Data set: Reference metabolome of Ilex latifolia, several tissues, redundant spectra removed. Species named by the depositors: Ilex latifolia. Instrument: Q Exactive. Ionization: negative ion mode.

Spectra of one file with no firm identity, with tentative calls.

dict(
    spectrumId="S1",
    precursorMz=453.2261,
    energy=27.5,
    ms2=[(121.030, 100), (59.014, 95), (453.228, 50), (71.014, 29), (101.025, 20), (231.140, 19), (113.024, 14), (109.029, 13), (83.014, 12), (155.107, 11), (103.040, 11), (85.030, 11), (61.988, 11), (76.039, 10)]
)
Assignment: Low-mass fragments fit 113.024 C5H5O3-, 109.029 C6H5O2-, 103.040 C4H7O3-, 101.025 C4H5O3-, 85.030 C4H5O2-, 83.014 C4H3O2-, 71.014 C3H3O2-, 59.014 C2H3O2-.

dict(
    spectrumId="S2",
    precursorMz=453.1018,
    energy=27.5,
    ms2=[(78.959, 100, "O3P-"), (110.985, 91, "CH4O4P-")]
)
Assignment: Tentative composition C13H26O15P-.

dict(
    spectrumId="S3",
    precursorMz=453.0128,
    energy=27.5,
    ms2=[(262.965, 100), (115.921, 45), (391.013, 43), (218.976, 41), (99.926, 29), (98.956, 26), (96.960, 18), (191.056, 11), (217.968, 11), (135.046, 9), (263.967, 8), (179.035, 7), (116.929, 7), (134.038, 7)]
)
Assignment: Reads as inorganic or metal-containing ion.

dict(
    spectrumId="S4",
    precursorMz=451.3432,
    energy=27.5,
    ms2=[(451.343, 100, "C27H47O5- precursor"), (409.333, 23, "C25H45O4-"), (69.035, 7, "C4H5O-"), (407.357, 5), (139.076, 4, "C8H11O2-"), (71.014, 3, "C3H3O2-"), (113.025, 3, "C5H5O3-"), (95.050, 3, "C6H7O-"), (97.066, 2, "C6H9O-"), (57.034, 2, "C3H5O-"), (337.312, 2, "C22H41O2-"), (159.085, 2), (121.066, 2, "C8H9O-"), (267.268, 2)]
)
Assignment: Tentative composition C27H47O5-.

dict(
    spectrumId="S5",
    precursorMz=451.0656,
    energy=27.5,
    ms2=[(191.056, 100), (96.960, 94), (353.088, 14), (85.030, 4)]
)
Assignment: Tentative formulas, best first: C24H16FO6S- (87% of fragment height).

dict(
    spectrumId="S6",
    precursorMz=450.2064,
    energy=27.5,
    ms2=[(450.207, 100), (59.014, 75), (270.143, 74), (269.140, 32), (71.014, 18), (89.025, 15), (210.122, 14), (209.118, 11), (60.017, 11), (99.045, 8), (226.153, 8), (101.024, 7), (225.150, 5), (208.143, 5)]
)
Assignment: Neutral losses: C6H12O6 to 270.143. Low-mass fragments fit 101.024 C4H5O3-, 99.045 C5H7O2-, 89.025 C3H5O3-, 71.014 C3H3O2-, 59.014 C2H3O2-.

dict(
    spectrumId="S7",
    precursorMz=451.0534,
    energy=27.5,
    ms2=[(96.960, 100, "HO4S-"), (191.056, 9, "C7H11O6-"), (353.088, 5, "C16H17O9-"), (135.045, 3), (179.035, 3)]
)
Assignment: Tentative composition C16H19O13S-.
Candidates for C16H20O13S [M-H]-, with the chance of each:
  O=C(CC(OS(=O)(=O)O)c1ccc(O)c(O)c1)OC1CC(O)(C(=O)O)CC(O)C1O (in silico) 11%
  none of these 89%

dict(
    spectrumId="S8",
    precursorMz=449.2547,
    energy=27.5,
    ms2=[(125.025, 100, "C6H5O3-"), (57.035, 11, "C3H5O-"), (126.028, 3)]
)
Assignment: Tentative composition C25H37O7-.

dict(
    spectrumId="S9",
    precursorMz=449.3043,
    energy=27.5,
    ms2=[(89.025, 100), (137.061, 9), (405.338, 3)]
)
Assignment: Low-mass fragments fit 137.061 C8H9O2-, 89.025 C3H5O3-.

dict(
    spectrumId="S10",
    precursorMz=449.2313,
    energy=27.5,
    ms2=[(152.996, 100, "C3H6O5P-"), (78.959, 56, "O3P-"), (449.232, 13, "C21H38O8P- precursor"), (96.970, 7, "H2O4P-"), (171.006, 5, "C3H8O6P-")]
)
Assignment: Tentatively the lipid LPA 18:2;O (C21H39O8P, [M-H]-).

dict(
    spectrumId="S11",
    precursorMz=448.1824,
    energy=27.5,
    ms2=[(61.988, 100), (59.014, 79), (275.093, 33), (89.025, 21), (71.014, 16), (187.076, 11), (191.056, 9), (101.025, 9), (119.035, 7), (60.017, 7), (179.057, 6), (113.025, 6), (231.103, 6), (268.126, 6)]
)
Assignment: Low-mass fragments fit 119.035 C4H7O4-, 113.025 C5H5O3-, 101.025 C4H5O3-, 89.025 C3H5O3-, 71.014 C3H3O2-, 59.014 C2H3O2-.

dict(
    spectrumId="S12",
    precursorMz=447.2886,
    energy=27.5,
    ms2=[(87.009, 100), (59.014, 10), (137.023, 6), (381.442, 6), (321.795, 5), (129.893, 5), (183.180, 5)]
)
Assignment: Low-mass fragments fit 87.009 C3H3O3-, 59.014 C2H3O2-.

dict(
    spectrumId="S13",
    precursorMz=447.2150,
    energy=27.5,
    ms2=[(152.996, 100, "C3H6O5P-"), (78.959, 56, "O3P-"), (447.216, 11, "C21H36O8P- precursor"), (59.014, 9, "C2H3O2-"), (96.970, 8, "H2O4P-"), (171.006, 4), (375.290, 4), (155.071, 4)]
)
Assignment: Probably LPA 18:3;O, C21H37O8P, as [M-H]-.

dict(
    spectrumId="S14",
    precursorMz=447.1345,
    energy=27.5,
    ms2=[(447.134, 100, "C19H29O8P2- precursor"), (78.959, 40, "O3P-"), (149.001, 18, "C4H6O4P-"), (96.970, 3, "H2O4P-"), (431.103, 3, "C18H25O8P2-"), (179.012, 3, "C5H8O5P-"), (59.014, 2, "C2H3O2-"), (158.926, 2), (205.160, 1), (152.996, 1)]
)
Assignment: Tentative composition C19H29O8P2-.
Candidates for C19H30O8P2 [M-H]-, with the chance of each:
  CC(C)(C)c1ccc(OP2(=O)OCC3(COP(=O)(O)OC3)CO2)c(C(C)(C)C)c1 47%
  none of these 53%

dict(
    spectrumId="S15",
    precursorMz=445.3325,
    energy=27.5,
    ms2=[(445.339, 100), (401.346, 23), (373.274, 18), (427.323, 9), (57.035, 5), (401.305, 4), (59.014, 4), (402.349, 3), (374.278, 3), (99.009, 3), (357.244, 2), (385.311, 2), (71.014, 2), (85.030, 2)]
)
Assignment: Neutral losses: H2O to 427.323. Low-mass fragments fit 99.009 C4H3O3-, 85.030 C4H5O2-, 71.014 C3H3O2-, 59.014 C2H3O2-, 57.035 C3H5O-.

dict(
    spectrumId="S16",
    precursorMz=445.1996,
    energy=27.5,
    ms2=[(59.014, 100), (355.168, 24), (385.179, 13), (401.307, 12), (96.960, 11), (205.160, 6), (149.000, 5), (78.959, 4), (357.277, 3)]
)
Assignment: Neutral losses: C2H4O2 to 385.179. Tentative formulas, best first: C21H34O8P- (53% of fragment height). The first would be C21H35O8P as [M-H]-. Under C21H34O8P-: peaks explained: 385.179 C19H30O6P-, 355.168 C18H28O5P-, 205.160 C14H21O-, 78.959 O3P-, 59.014 C2H3O2-.

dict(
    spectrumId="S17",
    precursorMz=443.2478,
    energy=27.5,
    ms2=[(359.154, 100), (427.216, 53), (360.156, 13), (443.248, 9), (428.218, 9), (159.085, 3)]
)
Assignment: Tentative formulas, best first: C23H39O6S- (77% of fragment height). The first would be C23H40O6S as [M-H]-. Under C23H39O6S-: fragments: 427.216 C22H35O6S-, 359.154 C17H27O6S-.

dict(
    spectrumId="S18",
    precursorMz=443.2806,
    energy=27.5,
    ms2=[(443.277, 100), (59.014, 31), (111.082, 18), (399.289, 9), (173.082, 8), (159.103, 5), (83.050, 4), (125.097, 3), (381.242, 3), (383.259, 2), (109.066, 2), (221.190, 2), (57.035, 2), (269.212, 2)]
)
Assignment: Low-mass fragments fit 159.103 C8H15O3-, 125.097 C8H13O-, 111.082 C7H11O-, 109.066 C7H9O-, 83.050 C5H7O-, 59.014 C2H3O2-, 57.035 C3H5O-.

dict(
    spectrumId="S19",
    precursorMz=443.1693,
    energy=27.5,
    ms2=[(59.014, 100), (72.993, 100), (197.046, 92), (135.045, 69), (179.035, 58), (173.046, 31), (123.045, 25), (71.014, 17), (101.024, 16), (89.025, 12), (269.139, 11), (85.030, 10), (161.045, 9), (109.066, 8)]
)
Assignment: Tentative formulas, best first: C17H32O11P- (94% of fragment height). Under C17H32O11P-: peaks explained: 269.139 C14H21O5-, 197.046 C9H9O5-, 179.035 C9H7O4-, 173.046 C7H9O5-, 161.045 C6H9O5-, 135.045 C8H7O2-, 123.045 C7H7O2-, 109.066 C7H9O-, 101.024 C4H5O3-, 89.025 C3H5O3-, 85.030 C4H5O2-, 72.993 C2HO3-, 71.014 C3H3O2-, 59.014 C2H3O2-.

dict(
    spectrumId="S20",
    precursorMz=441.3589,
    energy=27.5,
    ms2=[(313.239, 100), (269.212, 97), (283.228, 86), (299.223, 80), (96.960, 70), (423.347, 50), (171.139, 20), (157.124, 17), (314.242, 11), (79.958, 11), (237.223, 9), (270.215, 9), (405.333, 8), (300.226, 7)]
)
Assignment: Tentative formulas, best first: C26H49O5- (58% of fragment height). The first would be C26H50O5 as [M-H]-. Under C26H49O5-: fragments: 313.239 C18H33O4-, 299.223 C17H31O4-, 283.228 C17H31O3-, 269.212 C16H29O3-, 237.223 C16H29O-, 171.139 C10H19O2-, 157.124 C9H17O2-.

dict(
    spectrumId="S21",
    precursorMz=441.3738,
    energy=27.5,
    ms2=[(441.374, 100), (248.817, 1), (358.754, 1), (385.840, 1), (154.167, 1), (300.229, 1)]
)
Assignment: Tentative composition C30H49O2-.

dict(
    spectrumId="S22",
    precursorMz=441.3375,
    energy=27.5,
    ms2=[(441.337, 100, "C29H45O3- precursor"), (96.960, 2), (191.144, 1, "C13H19O-"), (423.328, 1, "C29H43O2-"), (189.128, 1, "C13H17O-"), (97.066, 1, "C6H9O-")]
)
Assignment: Ion formula C29H45O3-; adduct and structure open.

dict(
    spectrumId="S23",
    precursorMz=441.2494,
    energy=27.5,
    ms2=[(59.014, 100, "C2H3O2-")]
)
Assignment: Tentative composition C23H37O8-.

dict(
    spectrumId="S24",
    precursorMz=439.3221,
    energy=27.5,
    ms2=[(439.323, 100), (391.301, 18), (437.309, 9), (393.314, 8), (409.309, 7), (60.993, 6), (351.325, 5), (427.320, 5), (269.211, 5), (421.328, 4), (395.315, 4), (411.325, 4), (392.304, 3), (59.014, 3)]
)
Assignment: Tentative composition C29H43O3-.

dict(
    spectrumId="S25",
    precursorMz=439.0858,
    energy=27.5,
    ms2=[(96.970, 100, "H2O4P-"), (78.959, 42, "O3P-")]
)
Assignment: Tentative composition C12H24O15P-.

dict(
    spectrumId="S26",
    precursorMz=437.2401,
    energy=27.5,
    ms2=[(291.181, 100, "C14H27O6-"), (101.024, 58, "C4H5O3-"), (71.014, 48, "C3H3O2-"), (59.014, 34, "C2H3O2-"), (85.030, 29, "C4H5O2-"), (437.240, 28, "C20H37O10- precursor"), (73.030, 22, "C3H5O2-"), (161.046, 22, "C6H9O5-"), (83.014, 19, "C4H3O2-"), (113.025, 19, "C5H5O3-"), (99.009, 9, "C4H3O3-"), (89.024, 7, "C3H5O3-"), (292.185, 7), (57.035, 4, "C3H5O-")]
)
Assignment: Tentatively CCCCCCCCOC1OC(COC2OC(C)C(O)C(O)C2O)C(O)C(O)C1O or a related isomer (C20H38O10, [M-H]-). Likely class: Fatty Acyls.

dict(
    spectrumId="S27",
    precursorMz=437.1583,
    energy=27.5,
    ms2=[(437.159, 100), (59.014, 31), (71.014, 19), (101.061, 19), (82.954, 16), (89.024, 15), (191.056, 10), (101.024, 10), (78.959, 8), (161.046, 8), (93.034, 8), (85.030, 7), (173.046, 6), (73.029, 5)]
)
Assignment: Low-mass fragments fit 161.046 C6H9O5-, 101.061 C5H9O2-, 101.024 C4H5O3-, 93.034 C6H5O-, 89.024 C3H5O3-, 85.030 C4H5O2-, 73.029 C3H5O2-, 71.014 C3H3O2-, 59.014 C2H3O2-. Tentative formulas, best first: C19H30ClO9- (76% of fragment height).

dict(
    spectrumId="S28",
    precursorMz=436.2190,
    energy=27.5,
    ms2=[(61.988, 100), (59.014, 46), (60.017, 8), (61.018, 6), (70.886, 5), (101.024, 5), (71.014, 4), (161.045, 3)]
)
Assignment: Tentative formulas, best first: C19H34NO10- (58% of fragment height). Under C19H34NO10-: fragments: 101.024 C4H5O3-, 71.014 C3H3O2-, 59.014 C2H3O2-.

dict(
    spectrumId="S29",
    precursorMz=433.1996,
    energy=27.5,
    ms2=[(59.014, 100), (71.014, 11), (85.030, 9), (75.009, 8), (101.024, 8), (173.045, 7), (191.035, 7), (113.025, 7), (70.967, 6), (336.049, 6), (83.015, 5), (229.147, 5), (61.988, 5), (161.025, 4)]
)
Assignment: Low-mass fragments fit 113.025 C5H5O3-, 101.024 C4H5O3-, 85.030 C4H5O2-, 75.009 C2H3O3-, 71.014 C3H3O2-, 59.014 C2H3O2-.
